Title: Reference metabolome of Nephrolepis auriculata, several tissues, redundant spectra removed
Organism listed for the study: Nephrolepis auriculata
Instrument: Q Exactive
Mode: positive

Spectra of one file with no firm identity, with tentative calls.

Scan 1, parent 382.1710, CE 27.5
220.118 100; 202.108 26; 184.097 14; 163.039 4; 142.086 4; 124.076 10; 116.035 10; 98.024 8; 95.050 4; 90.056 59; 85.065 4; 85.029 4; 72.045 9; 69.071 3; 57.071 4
Losses from the precursor: C6H10O5 to 220.118, C6H12O6 to 202.108. [M+H]+ of C15H27NO10; a weak lead is CC(C)(COC1OC(CO)C(O)C(O)C1O)C(O)C(=O)NCCC(=O)O or something close to it. Likely class: Fatty Acyls. Estimated probability 0.67.
Ranked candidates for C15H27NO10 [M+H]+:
  CC(C)(COC1OC(CO)C(O)C(O)C1O)C(O)C(=O)NCCC(=O)O, p=23%
  other, p=77%

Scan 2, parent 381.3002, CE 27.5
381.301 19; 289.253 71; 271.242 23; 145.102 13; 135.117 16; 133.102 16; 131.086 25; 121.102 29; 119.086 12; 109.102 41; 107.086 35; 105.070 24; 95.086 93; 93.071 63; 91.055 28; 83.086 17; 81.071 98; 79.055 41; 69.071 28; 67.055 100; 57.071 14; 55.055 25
C23H41O4+; most likely C23H40O4 as [M+H]+. No structure assigned. Likely class: Glycerolipids. Estimated probability 0.97.

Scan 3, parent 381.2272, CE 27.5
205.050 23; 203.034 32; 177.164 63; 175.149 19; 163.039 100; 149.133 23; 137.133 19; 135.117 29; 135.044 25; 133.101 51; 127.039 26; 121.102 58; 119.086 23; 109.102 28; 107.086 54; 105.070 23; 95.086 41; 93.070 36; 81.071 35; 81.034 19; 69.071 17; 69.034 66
Ion formula probably C21H33O6+. Estimated probability 0.84.

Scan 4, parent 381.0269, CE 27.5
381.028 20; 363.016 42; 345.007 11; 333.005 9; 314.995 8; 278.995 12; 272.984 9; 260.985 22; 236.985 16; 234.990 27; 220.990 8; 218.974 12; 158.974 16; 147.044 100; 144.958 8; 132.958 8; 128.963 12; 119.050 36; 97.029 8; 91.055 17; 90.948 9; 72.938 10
Likely metal adduct ion. Estimated probability 0.57.

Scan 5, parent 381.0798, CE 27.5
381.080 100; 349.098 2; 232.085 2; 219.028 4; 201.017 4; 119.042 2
Losses from the precursor: C6H10O5 to 219.028, C6H12O6 to 201.017. Ion formula probably C15H18NaO10+. Estimated probability 0.83.

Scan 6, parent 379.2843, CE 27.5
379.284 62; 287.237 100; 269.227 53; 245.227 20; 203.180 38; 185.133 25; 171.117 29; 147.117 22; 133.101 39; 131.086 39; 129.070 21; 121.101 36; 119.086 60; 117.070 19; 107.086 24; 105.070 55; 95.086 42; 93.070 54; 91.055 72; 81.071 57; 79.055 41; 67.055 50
Tentatively the lipid MG 20:4 (C23H38O4, [M+H]+). Estimated probability 0.61.

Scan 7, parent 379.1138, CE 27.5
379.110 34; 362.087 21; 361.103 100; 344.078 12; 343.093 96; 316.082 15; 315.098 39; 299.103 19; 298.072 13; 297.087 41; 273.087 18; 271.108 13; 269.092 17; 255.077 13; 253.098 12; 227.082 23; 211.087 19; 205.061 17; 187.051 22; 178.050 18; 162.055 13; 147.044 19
Losses from the precursor: H2O + NH3 to 344.078, 2 H2O to 343.093, CH2O2 + H2O to 315.098. C17H19N2O8+; most likely C17H18N2O8 as [M+H]+. No structure assigned. Estimated probability 0.84.

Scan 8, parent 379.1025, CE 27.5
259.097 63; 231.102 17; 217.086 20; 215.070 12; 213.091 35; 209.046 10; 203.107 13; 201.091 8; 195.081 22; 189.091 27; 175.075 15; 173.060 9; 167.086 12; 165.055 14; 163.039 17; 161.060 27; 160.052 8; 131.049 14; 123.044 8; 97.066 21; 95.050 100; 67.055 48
Ion formula probably C18H19O9+. Estimated probability 0.63.
